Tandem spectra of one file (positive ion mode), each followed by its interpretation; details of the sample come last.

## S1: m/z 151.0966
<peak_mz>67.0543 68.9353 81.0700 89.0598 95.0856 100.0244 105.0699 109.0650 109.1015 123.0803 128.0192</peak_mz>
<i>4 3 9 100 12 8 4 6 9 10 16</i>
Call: Likely Triethylene glycol, OCCOCCOCCO (C6H14O4, [M+H]+). Class: Organooxygen compounds. Confidence 0.77. tR 6.0 min.
Fragment ions: m/z 67.0543 C5H7+; m/z 89.0598 C4H9O2+ (*CCOCCO)
Structure candidates for C6H14O4 [M+H]+, most likely first: 77% Triethylene glycol, OCCOCCOCCO; 23% not listed

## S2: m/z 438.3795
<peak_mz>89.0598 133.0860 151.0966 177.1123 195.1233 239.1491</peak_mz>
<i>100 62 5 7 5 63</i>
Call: Ion C23H52NO6+, likely [M+NH4]+ of C23H48O6; structure open. Class: Organooxygen compounds. Confidence 0.89. tR 6.0 min.
Fragment ions: m/z 151.0966 C6H15O4+; m/z 195.1233 C8H19O5+; m/z 239.1491 C10H23O6+
Structure candidates for C23H48O6 [M+NH4]+, most likely first: 20% 2-[2-[2-[2-(2-tridecoxyethoxy)ethoxy]ethoxy]ethoxy]ethanol, CCCCCCCCCCCCCOCCOCCOCCOCCOCCO; 11% CCCCCCCCCCCC(C)OCCOCCOCCOCCOCCO (in silico); 69% not listed

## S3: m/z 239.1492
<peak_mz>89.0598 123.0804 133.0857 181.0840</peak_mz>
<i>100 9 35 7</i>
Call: Likely pentaethylene glycol, OCCOCCOCCOCCOCCO (C10H22O6, [M+H]+). Class: Organooxygen compounds. Confidence 0.80. tR 6.0 min.
Fragment ions: m/z 89.0598 C4H9O2+ (*CCOCCO); m/z 123.0804 C8H11O+; m/z 133.0857 C6H13O3+ (*CCOCCOCCO)
Structure candidates for C10H22O6 [M+H]+, most likely first: 80% pentaethylene glycol, OCCOCCOCCOCCOCCO; 20% not listed

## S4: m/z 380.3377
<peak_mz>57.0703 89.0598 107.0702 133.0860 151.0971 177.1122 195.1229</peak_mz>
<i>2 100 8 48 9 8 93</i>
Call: Tentatively 3,6,9,12-Tetraoxatetracosan-1-ol, CCCCCCCCCCCCOCCOCCOCCOCCO or a related isomer (C20H42O5, [M+NH4]+). Class: Organooxygen compounds. Confidence 0.69. tR 5.7 min.
Fragment ions: m/z 107.0702 C4H11O3+; m/z 151.0971 C6H15O4+; m/z 195.1229 C8H19O5+
Structure candidates for C20H42O5 [M+NH4]+, most likely first: 69% 3,6,9,12-Tetraoxatetracosan-1-ol, CCCCCCCCCCCCOCCOCCOCCOCCO; 9% 2-[2-[2-(2-dodecan-2-yloxyethoxy)ethoxy]ethoxy]ethanol, CCCCCCCCCCC(C)OCCOCCOCCOCCO; 6% 2-[2-[2-(2-dodecan-3-yloxyethoxy)ethoxy]ethoxy]ethanol, CCCCCCCCCC(CC)OCCOCCOCCOCCO; 16% not listed

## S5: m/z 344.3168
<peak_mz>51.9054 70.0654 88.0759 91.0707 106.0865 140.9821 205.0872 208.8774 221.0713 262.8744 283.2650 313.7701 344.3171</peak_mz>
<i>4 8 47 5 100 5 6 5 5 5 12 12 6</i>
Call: Tentatively N,N-bis(2-hydroxyethyl)hexadecanamide, CCCCCCCCCCCCCCCC(=O)N(CCO)CCO or a related isomer (C20H41NO3, [M+H]+). Class: Fatty Acyls. A better scan would help confirm this. Confidence 0.63. tR 5.8 min.
Fragment ions: m/z 70.0654 C4H8N+; m/z 88.0759 C4H10NO+; m/z 106.0865 C4H12NO2+; m/z 344.3171 C20H42NO3+ (precursor)
Structure candidates for C20H41NO3 [M+H]+, most likely first: 63% N,N-bis(2-hydroxyethyl)hexadecanamide, CCCCCCCCCCCCCCCC(=O)N(CCO)CCO; 37% not listed

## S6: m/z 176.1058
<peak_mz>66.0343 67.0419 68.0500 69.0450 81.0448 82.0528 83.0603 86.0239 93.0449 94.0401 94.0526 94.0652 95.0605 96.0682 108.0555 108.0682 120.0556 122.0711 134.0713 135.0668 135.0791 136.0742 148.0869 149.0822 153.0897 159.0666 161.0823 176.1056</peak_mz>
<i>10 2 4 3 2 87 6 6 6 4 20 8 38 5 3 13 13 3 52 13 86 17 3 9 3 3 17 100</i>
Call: Low-mass fragments fit 161.0823 C8H9N4+, 149.0822 C7H9N4+, 135.0668 C6H7N4+, 134.0713 C7H8N3+, 120.0556 C6H6N3+, 94.0652 C6H8N+, 66.0343 C4H4N+. tR 10.0 min.

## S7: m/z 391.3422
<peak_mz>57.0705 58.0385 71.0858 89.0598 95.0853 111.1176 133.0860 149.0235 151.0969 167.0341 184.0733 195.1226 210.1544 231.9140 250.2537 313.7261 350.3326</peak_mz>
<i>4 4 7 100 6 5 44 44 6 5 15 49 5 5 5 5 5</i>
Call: Tentatively 2-[2-[2-(2-tetradecoxyethoxy)ethoxy]ethoxy]ethanol, CCCCCCCCCCCCCCOCCOCCOCCOCCO or a related isomer (C22H46O5, [M+H]+). Class: Organooxygen compounds. Confidence 0.69. tR 6.3 min.
Fragment ions: m/z 71.0858 C5H11+; m/z 95.0853 C7H11+; m/z 111.1176 C8H15+; m/z 151.0969 C6H15O4+; m/z 195.1226 C8H19O5+
Structure candidates for C22H46O5 [M+H]+, most likely first: 69% 2-[2-[2-(2-tetradecoxyethoxy)ethoxy]ethoxy]ethanol, CCCCCCCCCCCCCCOCCOCCOCCOCCO; 31% not listed

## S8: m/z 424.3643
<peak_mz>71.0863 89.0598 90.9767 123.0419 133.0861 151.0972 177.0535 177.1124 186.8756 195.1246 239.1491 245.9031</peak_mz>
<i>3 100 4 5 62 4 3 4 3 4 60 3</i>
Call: [M+NH4]+ of C22H46O6; probably Laureth-5, CCCCCCCCCCCCOCCOCCOCCOCCOCCO or a near isomer. Class: Organooxygen compounds. Confidence 0.77. tR 5.7 min.
Fragment ions: m/z 239.1491 C10H23O6+
Structure candidates for C22H46O6 [M+NH4]+, most likely first: 49% Laureth-5, CCCCCCCCCCCCOCCOCCOCCOCCOCCO; 17% CCCCCCCCCCC(C)OCCOCCOCCOCCOCCO; 9% CCCCCCCCCC(CC)OCCOCCOCCOCCOCCO; 4% CCCCCCCC(CCCC)OCCOCCOCCOCCOCCO; 21% not listed

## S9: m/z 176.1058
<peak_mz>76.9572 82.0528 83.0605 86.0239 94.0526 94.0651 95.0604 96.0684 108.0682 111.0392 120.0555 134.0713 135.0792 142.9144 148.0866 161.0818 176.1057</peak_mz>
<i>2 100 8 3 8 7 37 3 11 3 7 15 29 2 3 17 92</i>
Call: Low-mass fragments fit 134.0713 C7H8N3+, 120.0555 C6H6N3+, 94.0651 C6H8N+. tR 10.3 min.

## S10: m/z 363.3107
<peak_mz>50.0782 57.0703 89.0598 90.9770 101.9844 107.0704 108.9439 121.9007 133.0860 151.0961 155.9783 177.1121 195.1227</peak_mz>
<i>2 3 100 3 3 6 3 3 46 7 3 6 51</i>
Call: Tentatively 3,6,9,12-Tetraoxatetracosan-1-ol, CCCCCCCCCCCCOCCOCCOCCOCCO or a related isomer (C20H42O5, [M+H]+). Class: Organooxygen compounds. Confidence 0.50. tR 5.7 min.
Fragment ions: m/z 107.0704 C4H11O3+; m/z 151.0961 C6H15O4+; m/z 195.1227 C8H19O5+
Structure candidates for C20H42O5 [M+H]+, most likely first: 50% 3,6,9,12-Tetraoxatetracosan-1-ol, CCCCCCCCCCCCOCCOCCOCCOCCO; 8% 2-[2-[2-(2-dodecan-2-yloxyethoxy)ethoxy]ethoxy]ethanol, CCCCCCCCCCC(C)OCCOCCOCCOCCO; 42% not listed

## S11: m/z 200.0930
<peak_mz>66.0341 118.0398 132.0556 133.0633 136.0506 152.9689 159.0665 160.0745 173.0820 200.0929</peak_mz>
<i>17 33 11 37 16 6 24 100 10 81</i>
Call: Ion C10H10N5+, likely [M+H]+ of C10H9N5; structure open. Confidence 0.83. tR 10.1 min.
Fragment ions: m/z 66.0341 C4H4N+; m/z 118.0398 C6H4N3+; m/z 132.0556 C7H6N3+; m/z 133.0633 C7H7N3+•; m/z 159.0665 C8H7N4+; m/z 160.0745 C8H8N4+•; m/z 173.0820 C9H9N4+; m/z 200.0929 C10H10N5+ (precursor)

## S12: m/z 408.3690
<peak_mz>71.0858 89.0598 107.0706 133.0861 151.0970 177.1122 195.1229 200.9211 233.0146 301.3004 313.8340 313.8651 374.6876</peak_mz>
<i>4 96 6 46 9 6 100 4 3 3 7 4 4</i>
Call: Tentatively 2-[2-[2-(2-tetradecoxyethoxy)ethoxy]ethoxy]ethanol, CCCCCCCCCCCCCCOCCOCCOCCOCCO or a related isomer (C22H46O5, [M+NH4]+). Class: Organooxygen compounds. Confidence 0.64. tR 6.3 min.
Fragment ions: m/z 71.0858 C5H11+; m/z 107.0706 C4H11O3+; m/z 151.0970 C6H15O4+; m/z 195.1229 C8H19O5+
Structure candidates for C22H46O5 [M+NH4]+, most likely first: 64% 2-[2-[2-(2-tetradecoxyethoxy)ethoxy]ethoxy]ethanol, CCCCCCCCCCCCCCOCCOCCOCCOCCO; 36% not listed

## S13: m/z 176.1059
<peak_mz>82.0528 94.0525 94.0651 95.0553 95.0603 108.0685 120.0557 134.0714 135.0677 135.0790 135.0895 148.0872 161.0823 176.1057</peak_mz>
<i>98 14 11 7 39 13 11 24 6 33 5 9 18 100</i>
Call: Low-mass fragments fit 161.0823 C8H9N4+, 148.0872 C8H10N3+, 134.0714 C7H8N3+, 120.0557 C6H6N3+, 94.0651 C6H8N+. tR 10.5 min.

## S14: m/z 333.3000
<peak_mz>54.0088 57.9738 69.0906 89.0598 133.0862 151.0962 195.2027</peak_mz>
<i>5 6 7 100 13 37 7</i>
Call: Tentatively 2-[2-(2-tridecoxyethoxy)ethoxy]ethanol, CCCCCCCCCCCCCOCCOCCOCCO or a related isomer (C19H40O4, [M+H]+). Class: Organooxygen compounds. Confidence 0.62. tR 6.0 min.
Fragment ions: m/z 151.0962 C6H15O4+
Structure candidates for C19H40O4 [M+H]+, most likely first: 62% 2-[2-(2-tridecoxyethoxy)ethoxy]ethanol, CCCCCCCCCCCCCOCCOCCOCCO; 3% 2-[2-[2-(11-methyldodecoxy)ethoxy]ethoxy]ethanol, CC(C)CCCCCCCCCCOCCOCCOCCO; 35% not listed

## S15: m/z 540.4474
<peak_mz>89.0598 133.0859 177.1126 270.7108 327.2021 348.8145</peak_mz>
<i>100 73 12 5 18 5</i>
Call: Tentatively CCCCCCCCCCCCCCOCCOCCOCCOCCOCCOCCOCCO or a related isomer (C28H58O8, [M+NH4]+). Class: Organooxygen compounds. Confidence 0.60. tR 6.3 min.
Fragment ions: m/z 327.2021 C14H31O8+
Structure candidates for C28H58O8 [M+NH4]+, most likely first: 60% CCCCCCCCCCCCCCOCCOCCOCCOCCOCCOCCOCCO; 40% not listed

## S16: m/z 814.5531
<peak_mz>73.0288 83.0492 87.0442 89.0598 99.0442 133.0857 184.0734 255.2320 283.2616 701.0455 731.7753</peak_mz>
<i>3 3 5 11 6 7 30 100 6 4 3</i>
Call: Low-mass fragments fit 133.0857 C6H13O3+, 99.0442 C5H7O2+, 89.0598 C4H9O2+, 87.0442 C4H7O2+. tR 5.9 min.

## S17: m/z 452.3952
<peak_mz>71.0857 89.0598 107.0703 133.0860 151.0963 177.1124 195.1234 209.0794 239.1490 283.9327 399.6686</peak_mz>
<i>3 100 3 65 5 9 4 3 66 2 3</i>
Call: [M+NH4]+ of C24H50O6; probably CCCCCCCCCCCCCCOCCOCCOCCOCCOCCO or a near isomer. Class: Organooxygen compounds. Confidence 0.75. tR 6.3 min.
Fragment ions: m/z 151.0963 C6H15O4+; m/z 195.1234 C8H19O5+; m/z 239.1490 C10H23O6+
Structure candidates for C24H50O6 [M+NH4]+, most likely first: 75% CCCCCCCCCCCCCCOCCOCCOCCOCCOCCO; 25% not listed

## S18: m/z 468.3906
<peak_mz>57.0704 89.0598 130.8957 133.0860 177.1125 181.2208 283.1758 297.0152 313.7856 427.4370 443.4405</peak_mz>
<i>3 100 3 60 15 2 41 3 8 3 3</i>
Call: Ion C24H54NO7+, likely [M+NH4]+ of C24H50O7; structure open. Class: Organooxygen compounds. Confidence 0.89. tR 5.7 min.
Fragment ions: m/z 283.1758 C12H27O7+
Structure candidates for C24H50O7 [M+NH4]+, most likely first: 15% Hexaethylene glycol monododecyl ether, CCCCCCCCCCCCOCCOCCOCCOCCOCCOCCO; 5% CCCCCCCCCCC(C)OCCOCCOCCOCCOCCOCCO (in silico); 4% CCCCCCCC(CCCC)OCCOCCOCCOCCOCCOCCO; 76% not listed

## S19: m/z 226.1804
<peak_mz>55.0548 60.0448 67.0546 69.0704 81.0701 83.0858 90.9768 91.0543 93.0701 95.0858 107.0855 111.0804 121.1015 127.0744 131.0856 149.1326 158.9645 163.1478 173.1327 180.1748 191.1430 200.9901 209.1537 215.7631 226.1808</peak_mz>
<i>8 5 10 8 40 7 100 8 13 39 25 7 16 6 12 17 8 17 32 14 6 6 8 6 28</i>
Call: Composition C13H24NO2+; not identified further. Confidence 1.00. tR 6.6 min.
Fragment ions: m/z 55.0548 C4H7+; m/z 60.0448 C2H6NO+; m/z 67.0546 C5H7+; m/z 69.0704 C5H9+; m/z 81.0701 C6H9+; m/z 83.0858 C6H11+; m/z 91.0543 C7H7+; m/z 93.0701 C7H9+; m/z 95.0858 C7H11+; m/z 107.0855 C8H11+; m/z 111.0804 C7H11O+; m/z 121.1015 C9H13+; m/z 131.0856 C10H11+; m/z 149.1326 C11H17+; m/z 163.1478 C12H19+; m/z 173.1327 C13H17+; m/z 180.1748 C12H22N+; m/z 191.1430 C13H19O+; m/z 209.1537 C13H21O2+; m/z 226.1808 C13H24NO2+ (precursor)

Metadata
Species: Homo sapiens
MS platform: Q Exactive
Material: plasma
Clinical group: osteoarthritis
Project: 05122022 Osteoarthritis plasma
MassIVE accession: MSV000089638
